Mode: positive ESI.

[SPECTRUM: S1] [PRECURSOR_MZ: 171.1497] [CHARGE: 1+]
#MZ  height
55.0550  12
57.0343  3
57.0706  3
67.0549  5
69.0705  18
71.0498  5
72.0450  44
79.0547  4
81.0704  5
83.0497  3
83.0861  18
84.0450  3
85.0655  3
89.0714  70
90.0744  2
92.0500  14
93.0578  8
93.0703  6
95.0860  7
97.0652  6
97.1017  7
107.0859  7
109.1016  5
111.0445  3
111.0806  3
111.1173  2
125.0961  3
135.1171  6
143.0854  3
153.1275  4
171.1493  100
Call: [M+H]+ of C9H18N2O; best candidate, uncertain: 3-Cyclohexyl-1,1-dimethylurea, CN(C)C(=O)NC1CCCCC1. Estimated probability 0.58. It comes off at 3 s.
Chance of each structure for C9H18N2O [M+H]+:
3-Cyclohexyl-1,1-dimethylurea, CN(C)C(=O)NC1CCCCC1, p=0.58
other, p=0.42

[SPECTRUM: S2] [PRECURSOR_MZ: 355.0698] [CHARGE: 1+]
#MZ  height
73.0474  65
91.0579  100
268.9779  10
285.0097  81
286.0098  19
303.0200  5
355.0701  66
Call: Reads as siloxane background ion. Estimated probability 0.95. It comes off at 6 s.

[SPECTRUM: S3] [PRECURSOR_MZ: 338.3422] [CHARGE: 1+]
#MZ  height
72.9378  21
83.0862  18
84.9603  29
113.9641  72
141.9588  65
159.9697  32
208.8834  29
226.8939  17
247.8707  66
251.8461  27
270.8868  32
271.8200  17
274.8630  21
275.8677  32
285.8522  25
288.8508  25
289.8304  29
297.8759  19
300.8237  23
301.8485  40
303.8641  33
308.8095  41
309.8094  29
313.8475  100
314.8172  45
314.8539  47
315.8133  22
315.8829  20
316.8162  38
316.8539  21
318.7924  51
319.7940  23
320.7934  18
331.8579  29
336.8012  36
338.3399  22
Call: Composition C22H44NO+; not identified further. This scan alone may not settle the call. Much of the strong signal is not assigned to this ion. It comes off at 14 s.

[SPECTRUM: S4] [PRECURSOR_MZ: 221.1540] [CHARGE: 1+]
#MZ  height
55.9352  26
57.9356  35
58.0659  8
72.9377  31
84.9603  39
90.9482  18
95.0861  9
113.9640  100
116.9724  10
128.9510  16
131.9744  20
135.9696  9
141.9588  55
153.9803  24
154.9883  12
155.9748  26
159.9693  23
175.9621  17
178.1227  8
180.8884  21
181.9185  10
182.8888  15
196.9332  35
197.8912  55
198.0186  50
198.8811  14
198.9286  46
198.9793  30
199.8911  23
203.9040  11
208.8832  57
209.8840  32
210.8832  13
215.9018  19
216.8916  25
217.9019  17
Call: Tentative composition C14H21O2+. This scan alone may not settle the call. Much of the strong signal is not assigned to this ion. It comes off at 13 s.

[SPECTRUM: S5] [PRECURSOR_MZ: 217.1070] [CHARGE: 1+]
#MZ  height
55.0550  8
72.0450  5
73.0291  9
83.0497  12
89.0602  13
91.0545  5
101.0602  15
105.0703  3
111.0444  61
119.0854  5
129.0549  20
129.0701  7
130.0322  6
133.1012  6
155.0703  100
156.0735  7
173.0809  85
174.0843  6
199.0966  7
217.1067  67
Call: [M+H]+ of C10H16O5; best candidate, uncertain: Lactone G (AA-DEG), O=C1CCCCC(=O)OCCOCCO1. Estimated probability 0.61. It comes off at 12 s.
Chance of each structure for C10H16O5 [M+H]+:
Lactone G (AA-DEG), O=C1CCCCC(=O)OCCOCCO1, p=0.61
other, p=0.39

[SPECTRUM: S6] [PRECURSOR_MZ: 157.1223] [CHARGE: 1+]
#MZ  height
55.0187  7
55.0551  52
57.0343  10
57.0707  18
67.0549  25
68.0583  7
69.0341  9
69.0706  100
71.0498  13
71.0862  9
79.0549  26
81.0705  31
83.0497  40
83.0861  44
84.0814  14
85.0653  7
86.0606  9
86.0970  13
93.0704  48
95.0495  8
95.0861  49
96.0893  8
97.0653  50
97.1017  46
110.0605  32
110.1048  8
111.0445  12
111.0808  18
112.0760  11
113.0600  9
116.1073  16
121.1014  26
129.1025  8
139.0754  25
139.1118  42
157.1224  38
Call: Mass differences fit H2O to 139.1118, 2 H2O to 121.1014, C2H6O to 111.0808, C2H4O2 to 97.1017. Low-mass fragments fit 95.0861 C7H11+, 69.0706 C5H9+, 55.0551 C4H7+. It comes off at 10 s.

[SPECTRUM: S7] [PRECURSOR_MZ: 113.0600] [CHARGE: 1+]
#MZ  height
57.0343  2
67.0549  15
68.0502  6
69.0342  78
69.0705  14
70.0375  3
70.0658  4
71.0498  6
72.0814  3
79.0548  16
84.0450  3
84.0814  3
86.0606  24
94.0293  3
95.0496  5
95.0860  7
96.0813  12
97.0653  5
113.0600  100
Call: Mass differences fit CO2 to 69.0705, CH2O2 to 67.0549. Tentative composition C6H9O2+. Estimated probability 0.89. It comes off at 9 s.

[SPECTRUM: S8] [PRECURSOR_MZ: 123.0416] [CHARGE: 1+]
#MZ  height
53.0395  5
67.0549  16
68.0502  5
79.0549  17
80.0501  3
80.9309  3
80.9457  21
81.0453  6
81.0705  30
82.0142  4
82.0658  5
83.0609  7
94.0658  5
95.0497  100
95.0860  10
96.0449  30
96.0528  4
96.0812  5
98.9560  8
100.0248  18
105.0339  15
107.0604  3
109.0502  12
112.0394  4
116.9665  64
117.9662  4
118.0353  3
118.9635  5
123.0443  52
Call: C7H7O2+; most likely C7H6O2 as [M+H]+. No structure assigned. It comes off at 15 s.

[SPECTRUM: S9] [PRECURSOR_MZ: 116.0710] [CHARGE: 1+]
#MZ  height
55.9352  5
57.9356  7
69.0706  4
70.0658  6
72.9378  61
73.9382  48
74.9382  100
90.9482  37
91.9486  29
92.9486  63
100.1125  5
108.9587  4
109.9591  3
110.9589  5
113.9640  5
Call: Tentative composition C5H10NO2+. Much of the strong signal is not assigned to this ion. It comes off at 13 s.

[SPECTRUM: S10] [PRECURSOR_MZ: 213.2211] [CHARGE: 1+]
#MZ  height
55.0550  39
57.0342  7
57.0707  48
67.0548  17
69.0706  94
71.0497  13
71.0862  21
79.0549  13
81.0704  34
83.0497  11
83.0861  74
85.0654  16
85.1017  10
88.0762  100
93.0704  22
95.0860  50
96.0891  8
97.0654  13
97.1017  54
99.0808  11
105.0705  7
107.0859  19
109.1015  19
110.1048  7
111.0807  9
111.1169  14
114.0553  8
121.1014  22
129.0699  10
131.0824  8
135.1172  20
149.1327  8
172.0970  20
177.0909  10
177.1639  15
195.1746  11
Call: C14H29O+; most likely C14H28O as [M+H]+. No structure assigned. Likely class: Fatty Acyls. Estimated probability 0.89. It comes off at 7 s.

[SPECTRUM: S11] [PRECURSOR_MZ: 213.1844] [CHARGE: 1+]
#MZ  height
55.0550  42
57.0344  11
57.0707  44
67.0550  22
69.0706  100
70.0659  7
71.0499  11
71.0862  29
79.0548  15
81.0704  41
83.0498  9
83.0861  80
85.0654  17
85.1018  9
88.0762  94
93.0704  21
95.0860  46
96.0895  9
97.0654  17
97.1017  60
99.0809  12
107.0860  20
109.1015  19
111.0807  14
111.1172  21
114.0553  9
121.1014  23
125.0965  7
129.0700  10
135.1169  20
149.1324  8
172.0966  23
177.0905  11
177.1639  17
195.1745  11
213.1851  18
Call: Mass differences fit H2O to 195.1745, 2 H2O to 177.1639. Composition C13H25O2+; not identified further. Estimated probability 0.99. It comes off at 11 s.

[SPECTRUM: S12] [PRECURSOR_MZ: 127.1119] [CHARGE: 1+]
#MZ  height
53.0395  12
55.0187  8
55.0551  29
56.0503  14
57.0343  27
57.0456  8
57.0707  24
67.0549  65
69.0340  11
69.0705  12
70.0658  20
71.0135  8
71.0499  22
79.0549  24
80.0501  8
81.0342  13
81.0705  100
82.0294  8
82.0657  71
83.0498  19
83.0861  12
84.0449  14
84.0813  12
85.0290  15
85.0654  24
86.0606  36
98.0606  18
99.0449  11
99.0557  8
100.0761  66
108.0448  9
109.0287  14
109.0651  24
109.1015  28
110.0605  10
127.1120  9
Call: Mass differences fit H2O to 109.1015, C3H6 to 85.0654, C2H6O to 81.0705, C4H8 to 71.0499. Low-mass fragments fit 82.0657 C5H8N+, 81.0705 C6H9+, 67.0549 C5H7+. It comes off at 12 s.

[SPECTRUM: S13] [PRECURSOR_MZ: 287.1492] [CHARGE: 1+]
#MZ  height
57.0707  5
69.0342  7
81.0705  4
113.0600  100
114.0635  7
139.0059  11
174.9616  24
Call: [M+H]+ of C14H22O6; best candidate, uncertain: C=C(C)C(=O)OCCOCCOCCOC(=O)C(=C)C. Estimated probability 0.53. It comes off at 7 s.
Chance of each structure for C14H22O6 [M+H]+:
C=C(C)C(=O)OCCOCCOCCOC(=O)C(=C)C, p=0.53
other, p=0.47

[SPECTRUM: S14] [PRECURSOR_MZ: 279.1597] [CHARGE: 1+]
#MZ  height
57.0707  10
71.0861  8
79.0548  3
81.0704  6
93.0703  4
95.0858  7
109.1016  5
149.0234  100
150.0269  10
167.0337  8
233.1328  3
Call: C16H23O4+; most likely C16H22O4 as [M+H]+. No structure assigned. Likely class: Benzene and substituted derivatives. Estimated probability 0.96. It comes off at 12 s.
Chance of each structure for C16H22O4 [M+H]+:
Dibutyl phthalate, CCCCOC(=O)c1ccccc1C(=O)OCCCC, p=0.30
Diisobutyl phthalate, CC(C)COC(=O)c1ccccc1C(=O)OCC(C)C, p=0.08
other, p=0.62

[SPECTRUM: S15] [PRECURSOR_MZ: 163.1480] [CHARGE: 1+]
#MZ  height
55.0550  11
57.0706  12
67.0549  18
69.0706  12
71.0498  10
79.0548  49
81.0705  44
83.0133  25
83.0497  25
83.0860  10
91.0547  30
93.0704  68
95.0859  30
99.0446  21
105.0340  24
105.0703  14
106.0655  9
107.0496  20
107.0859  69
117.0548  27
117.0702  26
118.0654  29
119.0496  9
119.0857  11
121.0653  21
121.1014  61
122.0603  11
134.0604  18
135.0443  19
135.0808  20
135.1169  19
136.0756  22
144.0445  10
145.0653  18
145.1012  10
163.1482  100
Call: Mass differences fit C2H4 to 135.1169, C3H6 to 121.1014, C4H8 to 107.0859, C5H8 to 95.0859. Low-mass fragments fit 121.1014 C9H13+, 107.0859 C8H11+, 93.0704 C7H9+. Tentative formulas, best first: C12H19+ 0.53. It comes off at 8 s.

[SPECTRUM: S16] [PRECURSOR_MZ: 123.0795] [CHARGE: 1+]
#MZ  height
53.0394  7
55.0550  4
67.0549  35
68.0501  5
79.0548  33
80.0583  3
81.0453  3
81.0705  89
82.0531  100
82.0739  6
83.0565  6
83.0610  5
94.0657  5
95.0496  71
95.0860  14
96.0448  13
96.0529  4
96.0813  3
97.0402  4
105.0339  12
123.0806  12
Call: Mass differences fit CO to 95.0860, C2H4 to 95.0496. Composition C8H11O+; not identified further. Estimated probability 0.92. It comes off at 4 s.

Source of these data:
MS platform: Q Exactive
Run details: run type: blank; method: polar-C18, positive PRM, Q Exactive Plus
Title: Massive UTEP BB Pos PRM 04192019
